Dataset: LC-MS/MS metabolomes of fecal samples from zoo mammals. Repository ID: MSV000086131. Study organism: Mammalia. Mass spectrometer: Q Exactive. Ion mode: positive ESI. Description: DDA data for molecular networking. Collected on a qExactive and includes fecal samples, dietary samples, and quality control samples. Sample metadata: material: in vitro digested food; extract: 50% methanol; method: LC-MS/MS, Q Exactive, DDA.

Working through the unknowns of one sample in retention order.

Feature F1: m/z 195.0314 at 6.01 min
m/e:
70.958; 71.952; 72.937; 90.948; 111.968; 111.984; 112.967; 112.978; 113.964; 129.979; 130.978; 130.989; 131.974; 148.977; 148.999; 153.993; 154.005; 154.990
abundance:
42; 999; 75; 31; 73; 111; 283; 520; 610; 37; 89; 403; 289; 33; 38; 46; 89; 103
Likely inorganic or metal-containing ion.

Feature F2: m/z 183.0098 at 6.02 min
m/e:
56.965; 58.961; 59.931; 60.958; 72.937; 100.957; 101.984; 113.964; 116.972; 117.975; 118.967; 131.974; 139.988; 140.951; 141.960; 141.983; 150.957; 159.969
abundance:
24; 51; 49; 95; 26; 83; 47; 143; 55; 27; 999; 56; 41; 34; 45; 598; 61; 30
Likely inorganic or metal-containing ion.

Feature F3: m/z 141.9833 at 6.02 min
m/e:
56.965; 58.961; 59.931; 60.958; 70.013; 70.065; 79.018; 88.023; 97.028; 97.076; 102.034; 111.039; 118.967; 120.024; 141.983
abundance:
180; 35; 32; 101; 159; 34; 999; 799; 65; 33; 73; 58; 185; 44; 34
Likely inorganic or metal-containing ion. This scan alone may not settle the call.

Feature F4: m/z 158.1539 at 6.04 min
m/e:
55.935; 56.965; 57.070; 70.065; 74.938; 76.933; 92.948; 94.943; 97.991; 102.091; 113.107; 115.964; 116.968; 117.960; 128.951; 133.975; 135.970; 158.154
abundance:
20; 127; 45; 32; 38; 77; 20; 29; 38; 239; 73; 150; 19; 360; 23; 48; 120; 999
Ion formula probably C9H20NO+. This spectrum alone may not be enough to confirm it.

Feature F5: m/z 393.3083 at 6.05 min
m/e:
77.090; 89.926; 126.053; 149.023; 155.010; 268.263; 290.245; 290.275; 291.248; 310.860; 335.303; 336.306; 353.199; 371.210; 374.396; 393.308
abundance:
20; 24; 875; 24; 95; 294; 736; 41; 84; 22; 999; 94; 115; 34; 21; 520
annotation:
-; -; C4H9NNaO2+; -; -; C17H34NO+ loss of C4H8NNaO2; C17H33NNaO+ loss of C4H9NO2; -; -; -; C19H40N2NaO+ loss of C2H2O2; -; -; -; -; C21H42N2NaO3+ precursor
Likely Myristamidopropyl betaine, CCCCCCCCCCCCCC(=O)NCCC[N+](C)(C)CC(=O)[O-] or a close isomer (C21H42N2O3, [M+Na]+).
Structure candidates for C21H42N2O3 [M+Na]+, most likely first: Myristamidopropyl betaine, CCCCCCCCCCCCCC(=O)NCCC[N+](C)(C)CC(=O)[O-] (73%) | something else (27%)

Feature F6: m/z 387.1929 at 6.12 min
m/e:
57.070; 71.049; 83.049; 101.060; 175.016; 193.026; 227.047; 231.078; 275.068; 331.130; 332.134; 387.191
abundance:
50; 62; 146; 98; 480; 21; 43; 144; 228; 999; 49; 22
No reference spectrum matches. Candidate ion formulas, none certain: C19H32O6P+ 0.53. Assuming C19H32O6P+: assigned ions: 331.130 C15H24O6P+, 275.068 C11H16O6P+, 231.078 C10H16O4P+, 227.047 C10H12O4P+, 175.016 C6H8O4P+, 101.060 C5H9O2+, 83.049 C5H7O+, 71.049 C4H7O+, 57.070 C4H9+. Mass differences fit C4H8 to 331.130.

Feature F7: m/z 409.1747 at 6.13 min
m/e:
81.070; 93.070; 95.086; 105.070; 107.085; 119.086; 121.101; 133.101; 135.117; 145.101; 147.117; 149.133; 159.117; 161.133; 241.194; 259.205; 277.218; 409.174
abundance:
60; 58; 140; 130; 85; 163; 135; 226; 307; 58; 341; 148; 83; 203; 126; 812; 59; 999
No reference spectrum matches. No formula scored well. Fragments with one fitting formula: 161.133 C12H17+, 159.117 C12H15+, 149.133 C11H17+, 147.117 C11H15+, 145.101 C11H13+, 135.117 C10H15+, 133.101 C10H13+, 121.101 C9H13+, 119.086 C9H11+, 107.085 C8H11+, 105.070 C8H9+, 95.086 C7H11+, 93.070 C7H9+, 81.070 C6H9+.

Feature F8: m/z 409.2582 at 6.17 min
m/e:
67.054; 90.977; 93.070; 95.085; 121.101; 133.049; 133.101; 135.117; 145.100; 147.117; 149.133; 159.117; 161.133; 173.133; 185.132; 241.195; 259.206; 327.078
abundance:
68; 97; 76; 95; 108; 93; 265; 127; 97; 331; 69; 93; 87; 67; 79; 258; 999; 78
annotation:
C5H7+; -; C7H9+; C7H11+; C9H13+; C5H9O4+; C10H13+; C10H15+; C11H13+; C11H15+; C11H17+; C12H15+; C12H17+; C13H17+; C14H17+; C18H25+ loss of C5H12O6; C18H27O+ loss of C5H10O5; -
Likely formula C23H36O6 ([M+H]+, ion C23H37O6+).

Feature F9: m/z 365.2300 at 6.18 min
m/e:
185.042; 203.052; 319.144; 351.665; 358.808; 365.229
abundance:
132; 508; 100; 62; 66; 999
Ion formula probably C19H34NaO5+. Another ion of the same compound would help confirm this.

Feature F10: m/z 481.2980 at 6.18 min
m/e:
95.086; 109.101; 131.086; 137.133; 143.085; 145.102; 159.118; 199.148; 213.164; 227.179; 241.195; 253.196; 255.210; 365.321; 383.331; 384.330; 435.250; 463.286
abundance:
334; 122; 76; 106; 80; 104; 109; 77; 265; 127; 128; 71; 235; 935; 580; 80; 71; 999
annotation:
C7H11+; C8H13+; C10H11+; C10H17+; C11H11+; C11H13+; C12H15+; C15H19+; C16H21+; C17H23+; C18H25+; C19H25+; C19H27+; -; C27H43O+ loss of H2O4S; -; -; C27H43O4S+ loss of H2O
Likely formula C27H48O7S ([M+H-2H2O]+, ion C27H45O5S+).
Structure candidates for C27H48O7S [M+H-2H2O]+, most likely first: CC(CCCC(C)C1CCC2C3C(O)CC4CC(O)CCC4(C)C3CC(O)C12C)COS(=O)(=O)O (in silico) (10%) | something else (90%)

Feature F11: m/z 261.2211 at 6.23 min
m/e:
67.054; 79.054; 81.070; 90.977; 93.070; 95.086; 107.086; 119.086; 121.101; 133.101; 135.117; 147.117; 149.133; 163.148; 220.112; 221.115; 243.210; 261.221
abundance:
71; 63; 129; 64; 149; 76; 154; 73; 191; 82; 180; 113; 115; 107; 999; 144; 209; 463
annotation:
C5H7+ loss of C13H22O; C6H7+ loss of C12H22O; C6H9+ loss of C12H20O; -; C7H9+ loss of C11H20O; C7H11+ loss of C11H18O; C8H11+ loss of C10H18O; C9H11+ loss of C9H18O; C9H13+ loss of C9H16O; C10H13+ loss of C8H16O; C10H15+ loss of C8H14O; C11H15+ loss of C7H14O; C11H17+ loss of C7H12O; C12H19+ loss of C6H10O; -; -; C18H27+ loss of H2O; C18H29O+ precursor
The ion is C18H29O+.

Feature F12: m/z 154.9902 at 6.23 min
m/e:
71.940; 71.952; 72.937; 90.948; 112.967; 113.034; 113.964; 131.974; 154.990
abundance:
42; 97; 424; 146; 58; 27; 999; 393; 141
Likely inorganic or metal-containing ion.

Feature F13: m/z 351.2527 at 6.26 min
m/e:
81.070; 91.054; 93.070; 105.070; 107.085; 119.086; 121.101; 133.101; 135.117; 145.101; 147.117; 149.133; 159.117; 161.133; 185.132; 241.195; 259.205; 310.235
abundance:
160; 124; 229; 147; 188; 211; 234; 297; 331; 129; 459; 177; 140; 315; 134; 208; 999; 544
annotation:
C6H9+; C7H7+; C7H9+; C8H9+; C8H11+; C9H11+; C9H13+; C10H13+; C10H15+; C11H13+; C11H15+; C11H17+; C12H15+ loss of C9H20O4; C12H17+ loss of C9H18O4; C14H17+ loss of C7H18O4; C18H25+ loss of C3H10O4; C18H27O+ loss of C3H8O3; -
Likely formula C21H34O4 ([M+H]+, ion C21H35O4+).

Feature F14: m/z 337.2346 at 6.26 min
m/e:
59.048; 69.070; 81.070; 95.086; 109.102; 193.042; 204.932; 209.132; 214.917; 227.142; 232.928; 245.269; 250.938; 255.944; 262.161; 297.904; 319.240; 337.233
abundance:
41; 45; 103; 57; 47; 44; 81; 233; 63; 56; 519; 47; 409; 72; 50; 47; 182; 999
Ion formula probably C18H34NaO4+. This spectrum alone may not be enough to confirm it. Some main peaks are unassigned, so the spectrum may be mixed.

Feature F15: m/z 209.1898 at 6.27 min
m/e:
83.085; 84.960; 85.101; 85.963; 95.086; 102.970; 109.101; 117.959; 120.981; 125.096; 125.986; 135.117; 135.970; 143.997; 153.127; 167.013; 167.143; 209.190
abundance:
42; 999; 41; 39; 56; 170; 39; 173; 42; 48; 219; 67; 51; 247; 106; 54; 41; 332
Ion formula probably C14H25O+. Some main peaks are unassigned, so the spectrum may be mixed.

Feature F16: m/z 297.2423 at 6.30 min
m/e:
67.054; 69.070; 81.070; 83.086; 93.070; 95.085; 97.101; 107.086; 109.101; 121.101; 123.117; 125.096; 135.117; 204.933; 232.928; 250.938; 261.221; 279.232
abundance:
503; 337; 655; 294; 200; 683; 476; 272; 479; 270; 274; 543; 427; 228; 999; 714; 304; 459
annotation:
C5H7+; C5H9+; C6H9+; C6H11+; C7H9+; C7H11+; C7H13+; C8H11+ loss of C10H22O3; C8H13+ loss of C10H20O3; C9H13+ loss of C9H20O3; C9H15+ loss of C9H18O3; C8H13O+ loss of C10H20O2; C10H15+ loss of C8H18O3; -; -; -; C18H29O+ loss of 2 H2O; C18H31O2+ loss of H2O
The ion is C18H33O3+.

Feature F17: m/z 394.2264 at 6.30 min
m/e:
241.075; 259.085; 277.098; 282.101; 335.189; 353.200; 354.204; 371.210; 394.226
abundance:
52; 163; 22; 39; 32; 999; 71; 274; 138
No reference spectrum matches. Candidate ion formulas, none certain: C18H36NO6S+ 0.12.

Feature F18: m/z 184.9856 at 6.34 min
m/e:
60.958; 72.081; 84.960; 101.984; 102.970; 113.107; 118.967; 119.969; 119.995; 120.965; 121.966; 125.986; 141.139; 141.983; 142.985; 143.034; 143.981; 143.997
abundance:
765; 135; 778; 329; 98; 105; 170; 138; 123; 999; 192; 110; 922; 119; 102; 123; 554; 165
Likely inorganic or metal-containing ion.

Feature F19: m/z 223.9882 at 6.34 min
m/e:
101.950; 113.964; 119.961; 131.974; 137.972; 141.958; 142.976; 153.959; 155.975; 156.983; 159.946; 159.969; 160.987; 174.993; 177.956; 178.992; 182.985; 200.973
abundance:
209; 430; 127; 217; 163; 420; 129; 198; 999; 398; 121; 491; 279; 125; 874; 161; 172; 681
Likely inorganic or metal-containing ion.

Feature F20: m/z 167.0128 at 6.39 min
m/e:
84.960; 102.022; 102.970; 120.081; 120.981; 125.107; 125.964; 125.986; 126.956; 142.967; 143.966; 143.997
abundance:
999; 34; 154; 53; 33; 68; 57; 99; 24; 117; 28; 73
Likely inorganic or metal-containing ion.

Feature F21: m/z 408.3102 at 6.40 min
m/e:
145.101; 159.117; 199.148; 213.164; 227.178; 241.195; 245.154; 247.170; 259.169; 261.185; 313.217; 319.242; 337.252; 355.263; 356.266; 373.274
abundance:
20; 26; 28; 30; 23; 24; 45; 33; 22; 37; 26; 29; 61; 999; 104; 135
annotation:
-; -; -; -; -; -; -; -; -; -; -; -; C24H33O+ loss of H9NO3; C24H35O2+ loss of 2 H2O + NH3; -; C24H37O3+ loss of H2O + NH3
[M+NH4]+ of C24H38O4; a weak lead is 7alpha-hydroxy-3-oxo-5beta-cholan-24-oate, CC(CCC(=O)O)C1CCC2C3C(O)CC4CC(=O)CCC4(C)C3CCC12C or something close to it.
Structure candidates for C24H38O4 [M+NH4]+, most likely first: Apocholic acid, CC(CCC(=O)O)C1CCC2=C3CCC4CC(O)CCC4(C)C3CC(O)C21C (30%) | 7alpha-hydroxy-3-oxo-5beta-cholan-24-oate, CC(CCC(=O)O)C1CCC2C3C(O)CC4CC(=O)CCC4(C)C3CCC12C (12%) | something else (58%)

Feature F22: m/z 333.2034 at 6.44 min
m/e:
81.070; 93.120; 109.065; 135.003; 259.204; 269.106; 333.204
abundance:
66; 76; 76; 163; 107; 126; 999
Ion formula probably C18H30NaO4+. Another ion of the same compound would help confirm this.

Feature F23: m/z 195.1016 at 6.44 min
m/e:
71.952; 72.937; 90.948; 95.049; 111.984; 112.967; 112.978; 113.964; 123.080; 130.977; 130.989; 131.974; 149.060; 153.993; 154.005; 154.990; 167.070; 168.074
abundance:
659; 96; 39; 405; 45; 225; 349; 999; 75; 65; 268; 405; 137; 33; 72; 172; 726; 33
The ion is C11H15O3+. Some main peaks are unassigned, so the spectrum may be mixed.

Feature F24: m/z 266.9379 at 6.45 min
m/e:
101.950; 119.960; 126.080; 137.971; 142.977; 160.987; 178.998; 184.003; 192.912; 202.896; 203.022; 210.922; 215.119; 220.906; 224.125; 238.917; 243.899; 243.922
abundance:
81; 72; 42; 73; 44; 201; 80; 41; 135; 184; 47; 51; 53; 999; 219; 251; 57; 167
Likely inorganic or metal-containing ion.

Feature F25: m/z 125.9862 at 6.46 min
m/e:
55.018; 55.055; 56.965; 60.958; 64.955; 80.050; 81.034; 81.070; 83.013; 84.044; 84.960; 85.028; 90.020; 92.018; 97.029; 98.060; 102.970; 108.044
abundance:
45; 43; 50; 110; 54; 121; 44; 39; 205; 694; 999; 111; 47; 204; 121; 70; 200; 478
Likely inorganic or metal-containing ion. This scan alone may not settle the call.
